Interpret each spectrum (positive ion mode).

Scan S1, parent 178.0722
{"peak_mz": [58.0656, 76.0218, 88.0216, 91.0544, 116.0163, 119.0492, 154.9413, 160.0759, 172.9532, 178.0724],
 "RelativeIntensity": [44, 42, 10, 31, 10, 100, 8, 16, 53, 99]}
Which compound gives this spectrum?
Low-mass fragments fit 58.0656 C3H8N+. Elutes at 31 s.

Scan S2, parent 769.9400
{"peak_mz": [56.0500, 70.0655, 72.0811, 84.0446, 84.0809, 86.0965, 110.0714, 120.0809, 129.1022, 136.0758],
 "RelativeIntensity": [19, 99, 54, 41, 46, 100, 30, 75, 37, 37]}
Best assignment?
Low-mass fragments fit 136.0758 C8H10NO+, 129.1022 C6H13N2O+, 120.0809 C8H10N+, 110.0714 C5H8N3+, 86.0965 C5H12N+, 84.0809 C5H10N+, 84.0446 C4H6NO+, 72.0811 C4H10N+, 70.0655 C4H8N+, 56.0500 C3H6N+. Elutes at 307 s.

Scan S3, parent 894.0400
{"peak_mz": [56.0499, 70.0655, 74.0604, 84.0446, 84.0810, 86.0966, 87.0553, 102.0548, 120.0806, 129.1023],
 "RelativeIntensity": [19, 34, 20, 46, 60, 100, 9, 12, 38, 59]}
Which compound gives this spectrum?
Low-mass fragments fit 129.1023 C6H13N2O+, 120.0806 C8H10N+, 102.0548 C4H8NO2+, 87.0553 C3H7N2O+, 86.0966 C5H12N+, 84.0810 C5H10N+, 84.0446 C4H6NO+, 74.0604 C3H8NO+, 70.0655 C4H8N+, 56.0499 C3H6N+. Elutes at 407 s.

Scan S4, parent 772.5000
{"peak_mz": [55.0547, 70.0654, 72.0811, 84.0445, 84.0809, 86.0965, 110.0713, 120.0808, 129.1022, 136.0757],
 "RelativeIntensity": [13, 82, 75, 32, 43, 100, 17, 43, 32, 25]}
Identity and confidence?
Low-mass fragments fit 136.0757 C8H10NO+, 129.1022 C6H13N2O+, 120.0808 C8H10N+, 110.0713 C5H8N3+, 86.0965 C5H12N+, 84.0809 C5H10N+, 84.0445 C4H6NO+, 72.0811 C4H10N+, 70.0654 C4H8N+, 55.0547 C4H7+. Elutes at 278 s.

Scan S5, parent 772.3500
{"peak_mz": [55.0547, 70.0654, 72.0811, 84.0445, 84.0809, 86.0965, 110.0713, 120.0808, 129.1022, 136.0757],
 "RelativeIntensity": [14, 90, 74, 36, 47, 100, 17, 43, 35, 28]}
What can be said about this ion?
Low-mass fragments fit 136.0757 C8H10NO+, 129.1022 C6H13N2O+, 120.0808 C8H10N+, 110.0713 C5H8N3+, 86.0965 C5H12N+, 84.0809 C5H10N+, 84.0445 C4H6NO+, 72.0811 C4H10N+, 70.0654 C4H8N+, 55.0547 C4H7+. Elutes at 280 s.

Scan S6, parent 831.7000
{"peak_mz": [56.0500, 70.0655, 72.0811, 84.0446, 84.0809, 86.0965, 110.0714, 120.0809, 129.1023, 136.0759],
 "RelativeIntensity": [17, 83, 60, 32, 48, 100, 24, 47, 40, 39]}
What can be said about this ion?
Low-mass fragments fit 136.0759 C8H10NO+, 129.1023 C6H13N2O+, 120.0809 C8H10N+, 110.0714 C5H8N3+, 86.0965 C5H12N+, 84.0809 C5H10N+, 84.0446 C4H6NO+, 72.0811 C4H10N+, 70.0655 C4H8N+, 56.0500 C3H6N+. Elutes at 286 s.

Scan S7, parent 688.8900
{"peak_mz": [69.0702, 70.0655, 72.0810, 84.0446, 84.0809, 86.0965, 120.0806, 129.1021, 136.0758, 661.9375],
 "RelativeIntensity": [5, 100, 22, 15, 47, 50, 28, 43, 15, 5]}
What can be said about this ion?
Low-mass fragments fit 136.0758 C8H10NO+, 129.1021 C6H13N2O+, 120.0806 C8H10N+, 86.0965 C5H12N+, 84.0809 C5H10N+, 84.0446 C4H6NO+, 72.0810 C4H10N+, 70.0655 C4H8N+, 69.0702 C5H9+. Elutes at 234 s.

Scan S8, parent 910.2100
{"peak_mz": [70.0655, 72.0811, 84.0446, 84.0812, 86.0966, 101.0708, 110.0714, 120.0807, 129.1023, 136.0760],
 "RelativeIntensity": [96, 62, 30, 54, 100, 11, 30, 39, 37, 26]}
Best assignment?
Low-mass fragments fit 136.0760 C8H10NO+, 129.1023 C6H13N2O+, 120.0807 C8H10N+, 110.0714 C5H8N3+, 101.0708 C4H9N2O+, 86.0966 C5H12N+, 84.0812 C5H10N+, 84.0446 C4H6NO+, 72.0811 C4H10N+, 70.0655 C4H8N+. Elutes at 359 s.

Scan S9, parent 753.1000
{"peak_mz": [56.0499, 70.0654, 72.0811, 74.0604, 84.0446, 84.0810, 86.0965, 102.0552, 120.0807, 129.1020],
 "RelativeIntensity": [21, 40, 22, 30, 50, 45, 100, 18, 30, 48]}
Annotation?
Low-mass fragments fit 129.1020 C6H13N2O+, 120.0807 C8H10N+, 102.0552 C4H8NO2+, 86.0965 C5H12N+, 84.0810 C5H10N+, 84.0446 C4H6NO+, 74.0604 C3H8NO+, 72.0811 C4H10N+, 70.0654 C4H8N+, 56.0499 C3H6N+. Elutes at 384 s.

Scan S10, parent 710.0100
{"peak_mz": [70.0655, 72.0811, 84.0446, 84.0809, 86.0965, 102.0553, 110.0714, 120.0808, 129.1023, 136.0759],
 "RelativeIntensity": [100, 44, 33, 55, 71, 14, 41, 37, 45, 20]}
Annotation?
Low-mass fragments fit 136.0759 C8H10NO+, 129.1023 C6H13N2O+, 120.0808 C8H10N+, 110.0714 C5H8N3+, 102.0553 C4H8NO2+, 86.0965 C5H12N+, 84.0809 C5H10N+, 84.0446 C4H6NO+, 72.0811 C4H10N+, 70.0655 C4H8N+. Elutes at 269 s.

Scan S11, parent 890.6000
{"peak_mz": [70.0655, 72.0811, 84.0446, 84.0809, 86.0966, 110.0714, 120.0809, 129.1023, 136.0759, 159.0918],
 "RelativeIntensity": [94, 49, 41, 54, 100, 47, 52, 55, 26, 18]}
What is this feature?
Low-mass fragments fit 159.0918 C10H11N2+, 136.0759 C8H10NO+, 129.1023 C6H13N2O+, 120.0809 C8H10N+, 110.0714 C5H8N3+, 86.0966 C5H12N+, 84.0809 C5H10N+, 84.0446 C4H6NO+, 72.0811 C4H10N+, 70.0655 C4H8N+. Elutes at 268 s.

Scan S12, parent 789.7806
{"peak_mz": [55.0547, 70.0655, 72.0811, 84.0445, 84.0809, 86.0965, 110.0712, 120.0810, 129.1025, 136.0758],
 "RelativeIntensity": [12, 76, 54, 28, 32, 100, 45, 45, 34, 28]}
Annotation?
Low-mass fragments fit 136.0758 C8H10NO+, 129.1025 C6H13N2O+, 120.0810 C8H10N+, 110.0712 C5H8N3+, 86.0965 C5H12N+, 84.0809 C5H10N+, 84.0445 C4H6NO+, 72.0811 C4H10N+, 70.0655 C4H8N+, 55.0547 C4H7+. Elutes at 320 s.

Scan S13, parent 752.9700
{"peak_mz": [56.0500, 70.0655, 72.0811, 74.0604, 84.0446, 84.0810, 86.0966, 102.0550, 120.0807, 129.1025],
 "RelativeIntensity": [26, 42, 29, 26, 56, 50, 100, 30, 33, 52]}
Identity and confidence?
Low-mass fragments fit 129.1025 C6H13N2O+, 120.0807 C8H10N+, 102.0550 C4H8NO2+, 86.0966 C5H12N+, 84.0810 C5H10N+, 84.0446 C4H6NO+, 74.0604 C3H8NO+, 72.0811 C4H10N+, 70.0655 C4H8N+, 56.0500 C3H6N+. Elutes at 366 s.

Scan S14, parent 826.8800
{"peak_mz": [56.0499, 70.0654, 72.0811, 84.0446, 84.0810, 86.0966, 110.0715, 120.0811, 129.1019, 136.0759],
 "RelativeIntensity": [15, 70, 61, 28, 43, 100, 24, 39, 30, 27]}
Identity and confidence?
Low-mass fragments fit 136.0759 C8H10NO+, 120.0811 C8H10N+, 110.0715 C5H8N3+, 86.0966 C5H12N+, 84.0810 C5H10N+, 84.0446 C4H6NO+, 72.0811 C4H10N+, 70.0654 C4H8N+, 56.0499 C3H6N+. Elutes at 347 s.

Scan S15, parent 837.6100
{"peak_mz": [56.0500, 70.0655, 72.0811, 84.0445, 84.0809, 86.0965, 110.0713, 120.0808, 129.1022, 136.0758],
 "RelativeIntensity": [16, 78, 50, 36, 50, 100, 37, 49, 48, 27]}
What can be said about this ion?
Low-mass fragments fit 136.0758 C8H10NO+, 129.1022 C6H13N2O+, 120.0808 C8H10N+, 110.0713 C5H8N3+, 86.0965 C5H12N+, 84.0809 C5H10N+, 84.0445 C4H6NO+, 72.0811 C4H10N+, 70.0655 C4H8N+, 56.0500 C3H6N+. Elutes at 311 s.

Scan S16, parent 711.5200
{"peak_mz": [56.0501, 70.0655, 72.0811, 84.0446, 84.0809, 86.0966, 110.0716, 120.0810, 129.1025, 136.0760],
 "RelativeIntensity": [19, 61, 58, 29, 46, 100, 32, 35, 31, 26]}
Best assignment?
Low-mass fragments fit 136.0760 C8H10NO+, 129.1025 C6H13N2O+, 120.0810 C8H10N+, 110.0716 C5H8N3+, 86.0966 C5H12N+, 84.0809 C5H10N+, 84.0446 C4H6NO+, 72.0811 C4H10N+, 70.0655 C4H8N+, 56.0501 C3H6N+. Elutes at 313 s.

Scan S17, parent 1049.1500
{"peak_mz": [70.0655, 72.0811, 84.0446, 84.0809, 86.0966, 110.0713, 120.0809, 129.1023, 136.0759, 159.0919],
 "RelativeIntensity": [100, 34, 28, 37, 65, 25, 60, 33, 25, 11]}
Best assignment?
Low-mass fragments fit 159.0919 C10H11N2+, 136.0759 C8H10NO+, 129.1023 C6H13N2O+, 120.0809 C8H10N+, 110.0713 C5H8N3+, 86.0966 C5H12N+, 84.0809 C5H10N+, 84.0446 C4H6NO+, 72.0811 C4H10N+, 70.0655 C4H8N+. Elutes at 307 s.

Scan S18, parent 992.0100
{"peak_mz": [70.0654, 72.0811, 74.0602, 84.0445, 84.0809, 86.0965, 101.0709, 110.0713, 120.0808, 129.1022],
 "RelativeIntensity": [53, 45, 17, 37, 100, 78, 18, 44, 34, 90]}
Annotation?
Low-mass fragments fit 129.1022 C6H13N2O+, 120.0808 C8H10N+, 110.0713 C5H8N3+, 101.0709 C4H9N2O+, 86.0965 C5H12N+, 84.0809 C5H10N+, 84.0445 C4H6NO+, 74.0602 C3H8NO+, 72.0811 C4H10N+, 70.0654 C4H8N+. Elutes at 257 s.

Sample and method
Source: Mus musculus
MS platform: Q Exactive
Study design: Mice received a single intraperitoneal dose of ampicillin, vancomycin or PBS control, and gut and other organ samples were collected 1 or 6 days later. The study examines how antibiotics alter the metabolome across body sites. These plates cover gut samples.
Sample: material: liver; extract: methanol-water (1:1); method: reverse phase C18, positive ESI, Q Exactive
Title: ABX 3D Mouse Plates 1-16
Tags: 3DMouse
